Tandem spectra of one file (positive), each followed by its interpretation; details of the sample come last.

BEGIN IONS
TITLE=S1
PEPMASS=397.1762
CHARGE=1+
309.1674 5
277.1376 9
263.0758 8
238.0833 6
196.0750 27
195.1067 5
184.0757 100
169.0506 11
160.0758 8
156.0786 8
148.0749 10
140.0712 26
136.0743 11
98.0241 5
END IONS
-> Small ions: 140.0712 C7H10NO2+, 98.0241 C4H4NO2+. Formula: undetermined. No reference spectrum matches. RT = 11.9 min

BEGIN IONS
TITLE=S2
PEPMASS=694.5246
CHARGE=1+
355.2638 11
354.2634 39 C20H36NO4+
336.2466 13
308.2585 15 C19H34NO2+
263.2348 18 C18H31O+
175.1474 20 C13H19+
146.0441 21
111.0434 13 C6H7O2+
109.1026 22
107.0852 20 C8H11+
104.0340 41
97.1003 18 C7H13+
74.0240 100
60.0438 13
END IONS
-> Ion formula probably C40H72NO8+. This scan alone may not settle the call. RT = 14.0 min

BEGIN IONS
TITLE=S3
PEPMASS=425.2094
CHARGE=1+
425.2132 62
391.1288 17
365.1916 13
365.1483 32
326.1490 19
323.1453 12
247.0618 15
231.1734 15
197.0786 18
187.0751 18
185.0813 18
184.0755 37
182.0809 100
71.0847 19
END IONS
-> Small ions: 71.0847 C5H11+. Formula: undetermined. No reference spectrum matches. RT = 12.5 min

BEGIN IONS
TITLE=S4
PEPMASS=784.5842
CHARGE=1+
784.5842 100 C44H83NO8P+ precursor
184.0728 98 C5H15NO4P+
86.0958 3
END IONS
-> Ion C44H83NO8P+, likely [M+H]+ of C44H82NO8P; structure open. Likely class: Glycerophospholipids. RT = 15.3 min

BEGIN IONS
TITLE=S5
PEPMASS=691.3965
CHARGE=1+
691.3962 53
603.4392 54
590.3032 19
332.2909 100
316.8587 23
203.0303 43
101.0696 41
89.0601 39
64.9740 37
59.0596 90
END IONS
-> Small ions: 89.0601 C4H9O2+, 59.0596 C2H7N2+. Formula: undetermined. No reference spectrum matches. RT = 15.4 min

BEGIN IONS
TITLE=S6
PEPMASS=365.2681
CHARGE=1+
165.0534 17 C9H9O3+
155.0331 56 C7H7O4+
139.0389 100 C7H7O3+
137.0585 33 C8H9O2+
127.0372 21
119.0495 11 C8H7O+
111.0427 23
95.0846 14 C7H11+
83.0477 12
81.0693 16 C6H9+
67.0530 22
57.0689 22 C4H9+
43.0535 10 C3H7+
43.0169 8 C2H3O+
END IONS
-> [M+H]+ of C22H36O4; a weak lead is 1-(2,4,6-trihydroxyphenyl)hexadecan-1-one, CCCCCCCCCCCCCCCC(=O)c1c(O)cc(O)cc1O or something close to it. Likely class: Organooxygen compounds. RT = 13.8 min.
Chance of each structure for C22H36O4 [M+H]+: 1-(2,4,6-trihydroxyphenyl)hexadecan-1-one, CCCCCCCCCCCCCCCC(=O)c1c(O)cc(O)cc1O (0.29) | something else (0.71)

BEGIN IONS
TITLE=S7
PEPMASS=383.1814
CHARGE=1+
383.1832 100 C21H28NaO5+ precursor
381.4336 7
323.1845 30 C18H27O5+ (loss of C3HNa)
257.0791 11
END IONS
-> Ion formula probably C21H28NaO5+. RT = 18.0 min

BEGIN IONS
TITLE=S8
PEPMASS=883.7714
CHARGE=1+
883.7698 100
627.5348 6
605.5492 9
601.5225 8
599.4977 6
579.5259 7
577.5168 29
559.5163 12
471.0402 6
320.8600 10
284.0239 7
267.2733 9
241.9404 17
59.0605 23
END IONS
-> Ion formula probably C55H104NaO6+. RT = 15.7 min

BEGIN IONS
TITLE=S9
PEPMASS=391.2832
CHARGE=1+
391.2809 16 C24H39O4+ precursor
373.2786 5
265.2562 9
251.1238 17
189.1257 6 C13H17O+
155.0316 13
153.0185 100 C7H5O4+
139.0382 8 C7H7O3+
121.0984 5
111.0071 16 C5H3O3+
97.0653 17 C6H9O+
95.0867 12
69.0685 14
57.0693 8 C4H9+
END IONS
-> Ion formula probably C24H39O4+. RT = 13.9 min.
Chance of each structure for C24H38O4 [M+H]+: 5,8-dihydroxy-2-pentadecyl-2,3-dihydrochromen-4-one, CCCCCCCCCCCCCCCC1CC(=O)c2c(O)ccc(O)c2O1 (0.13) | something else (0.87)

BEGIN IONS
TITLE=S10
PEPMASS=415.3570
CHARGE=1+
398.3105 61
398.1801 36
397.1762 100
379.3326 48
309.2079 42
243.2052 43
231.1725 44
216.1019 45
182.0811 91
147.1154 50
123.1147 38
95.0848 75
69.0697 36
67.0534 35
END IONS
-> Ion formula probably C28H47O2+. Some main peaks are unassigned, so the spectrum may be mixed. RT = 14.1 min

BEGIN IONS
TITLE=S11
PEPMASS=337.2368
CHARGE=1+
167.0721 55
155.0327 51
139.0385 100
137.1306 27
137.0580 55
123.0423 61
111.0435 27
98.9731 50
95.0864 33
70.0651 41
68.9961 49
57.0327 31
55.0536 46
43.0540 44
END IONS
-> Small ions: 70.0651 C4H8N+, 57.0327 C3H5O+, 55.0536 C4H7+, 43.0540 C3H7+. Formula: undetermined. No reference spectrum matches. RT = 13.0 min

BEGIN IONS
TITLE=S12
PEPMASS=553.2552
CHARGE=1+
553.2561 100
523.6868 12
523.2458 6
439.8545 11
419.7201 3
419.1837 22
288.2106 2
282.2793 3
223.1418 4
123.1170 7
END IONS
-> Precursor loses CH2O to 523.2458. Small ions: 123.1170 C9H15+. Formula: undetermined. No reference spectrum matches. RT = 14.0 min

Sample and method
Species: Aspergillus section Flavi
MS platform: Agilent Quadrupole Time-of-Flight LC/MS
Material: agar culture plugs
Medium: Czapek yeast agar (CYA)
Extract: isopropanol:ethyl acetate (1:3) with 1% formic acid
Time: 7 days
Data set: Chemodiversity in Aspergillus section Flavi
